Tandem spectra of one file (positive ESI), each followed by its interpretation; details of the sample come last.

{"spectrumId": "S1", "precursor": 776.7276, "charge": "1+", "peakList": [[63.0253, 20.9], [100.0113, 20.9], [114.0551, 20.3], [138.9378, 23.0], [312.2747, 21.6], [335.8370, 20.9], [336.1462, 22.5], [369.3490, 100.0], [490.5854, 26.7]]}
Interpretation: Best ion formula, uncertain: C53H94NO2+. Some main peaks are unassigned, so the spectrum may be mixed.

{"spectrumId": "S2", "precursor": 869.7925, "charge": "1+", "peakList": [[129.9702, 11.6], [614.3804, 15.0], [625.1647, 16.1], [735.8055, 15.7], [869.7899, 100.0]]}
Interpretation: Ion formula C55H106NaO5+; adduct and structure open. Another ion of the same compound would help confirm this.

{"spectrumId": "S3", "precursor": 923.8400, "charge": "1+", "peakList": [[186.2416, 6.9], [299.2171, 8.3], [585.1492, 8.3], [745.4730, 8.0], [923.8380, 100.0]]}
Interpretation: Best ion formula, uncertain: C59H112NaO5+. Another ion of the same compound would help confirm this.

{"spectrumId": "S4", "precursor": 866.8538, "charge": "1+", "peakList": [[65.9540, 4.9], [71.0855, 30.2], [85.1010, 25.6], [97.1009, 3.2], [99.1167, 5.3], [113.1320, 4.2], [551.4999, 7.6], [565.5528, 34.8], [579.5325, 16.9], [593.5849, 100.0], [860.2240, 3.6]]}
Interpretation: Best ion formula, uncertain: C55H112NO5+.
Peak assignments: 593.5849 C39H77O3+; 565.5528 C37H73O3+; 113.1320 C8H17+; 99.1167 C7H15+; 85.1010 C6H13+; 71.0855 C5H11+

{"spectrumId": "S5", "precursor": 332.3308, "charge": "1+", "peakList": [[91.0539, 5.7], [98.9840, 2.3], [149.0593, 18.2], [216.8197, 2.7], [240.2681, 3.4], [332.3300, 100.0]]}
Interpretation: Best ion formula, uncertain: C23H42N+.

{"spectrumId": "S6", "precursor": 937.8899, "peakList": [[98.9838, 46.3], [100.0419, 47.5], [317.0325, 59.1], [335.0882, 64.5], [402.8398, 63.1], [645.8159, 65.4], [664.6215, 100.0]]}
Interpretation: Best ion formula, uncertain: C58H117N2O6+. Another ion of the same compound would help confirm this.

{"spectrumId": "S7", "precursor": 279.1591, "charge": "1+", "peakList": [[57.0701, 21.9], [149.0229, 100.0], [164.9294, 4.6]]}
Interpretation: Tentatively Dibutyl phthalate, CCCCOC(=O)c1ccccc1C(=O)OCCCC or a related isomer (C16H22O4, [M+H]+). Likely class: Benzene and substituted derivatives. (p = 0.55).
Candidates for C16H22O4 [M+H]+, with the chance of each: 0.55 Dibutyl phthalate, CCCCOC(=O)c1ccccc1C(=O)OCCCC; 0.11 Diisobutyl phthalate, CC(C)COC(=O)c1ccccc1C(=O)OCC(C)C; 0.34 other
Peak assignments: 149.0229 C8H5O3+; 57.0701 C4H9+

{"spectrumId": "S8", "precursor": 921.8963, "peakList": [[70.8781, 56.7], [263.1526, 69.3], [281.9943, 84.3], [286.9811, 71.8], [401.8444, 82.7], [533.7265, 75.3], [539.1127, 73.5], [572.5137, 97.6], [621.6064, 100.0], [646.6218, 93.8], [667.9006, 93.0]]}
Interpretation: Best ion formula, uncertain: C58H117N2O5+. Another ion of the same compound would help confirm this.

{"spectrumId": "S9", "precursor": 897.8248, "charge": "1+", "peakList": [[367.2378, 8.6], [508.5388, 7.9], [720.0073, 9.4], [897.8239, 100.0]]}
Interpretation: Ion formula C57H110NaO5+; adduct and structure open. Another ion of the same compound would help confirm this.

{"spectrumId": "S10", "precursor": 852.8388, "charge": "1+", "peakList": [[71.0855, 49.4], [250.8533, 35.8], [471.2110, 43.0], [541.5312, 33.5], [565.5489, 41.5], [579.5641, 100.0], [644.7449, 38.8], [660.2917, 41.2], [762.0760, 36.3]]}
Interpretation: Best ion formula, uncertain: C54H110NO5+. Some main peaks are unassigned, so the spectrum may be mixed.

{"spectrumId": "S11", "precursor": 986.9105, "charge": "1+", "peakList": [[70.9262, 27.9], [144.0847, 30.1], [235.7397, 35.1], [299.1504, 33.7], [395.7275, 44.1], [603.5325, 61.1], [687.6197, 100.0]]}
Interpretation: Best ion formula, uncertain: C63H120NO6+.

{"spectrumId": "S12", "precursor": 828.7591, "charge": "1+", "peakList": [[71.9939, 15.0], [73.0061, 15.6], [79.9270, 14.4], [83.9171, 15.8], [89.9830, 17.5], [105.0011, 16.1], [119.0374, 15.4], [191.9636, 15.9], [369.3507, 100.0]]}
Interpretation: Tentatively the lipid CE 30:5 (C57H94O2, [M+NH4]+). (p = 0.51).
Peak assignments: 369.3507 C27H45+

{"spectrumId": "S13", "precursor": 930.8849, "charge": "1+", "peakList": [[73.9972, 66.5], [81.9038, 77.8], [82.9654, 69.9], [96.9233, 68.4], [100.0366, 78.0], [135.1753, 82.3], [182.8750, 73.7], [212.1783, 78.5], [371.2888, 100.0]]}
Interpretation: Best ion formula, uncertain: C60H116NO5+. Some main peaks are unassigned, so the spectrum may be mixed.

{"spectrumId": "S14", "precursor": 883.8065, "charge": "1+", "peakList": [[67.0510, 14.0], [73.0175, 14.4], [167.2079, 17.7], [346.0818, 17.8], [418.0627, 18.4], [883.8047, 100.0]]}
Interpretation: Ion formula C56H108NaO5+; adduct and structure open. Another ion of the same compound would help confirm this.

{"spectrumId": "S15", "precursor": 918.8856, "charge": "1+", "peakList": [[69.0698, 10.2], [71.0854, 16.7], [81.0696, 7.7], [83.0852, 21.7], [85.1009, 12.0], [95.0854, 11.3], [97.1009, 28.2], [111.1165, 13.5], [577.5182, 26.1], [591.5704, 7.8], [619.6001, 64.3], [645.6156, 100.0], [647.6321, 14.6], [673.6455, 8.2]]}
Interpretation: Likely formula C59H112O5 ([M+NH4]+, ion C59H116NO5+). (p = 0.73).
Peak assignments: 673.6455 C45H85O3+; 647.6321 C43H83O3+; 645.6156 C43H81O3+; 619.6001 C41H79O3+; 591.5704 C39H75O3+; 577.5182 C37H69O4+; 111.1165 C8H15+; 97.1009 C7H13+; 95.0854 C7H11+; 85.1009 C6H13+; 83.0852 C6H11+; 81.0696 C6H9+; 71.0854 C5H11+; 69.0698 C5H9+

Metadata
Organism or sample type: Homo sapiens
Mass spectrometer: Thermo Q Exactive Orbitrap
Material: prostate cancer cells
Extract: butanol-methanol 1:1
Genotype: empty vector control
Strain: CWR22res
Sample metadata: condition: CWR22res_EV; chromatography: Reversed phase; Acquity CSH C18 (100 x 2.1mm, 1.7um)
Dataset: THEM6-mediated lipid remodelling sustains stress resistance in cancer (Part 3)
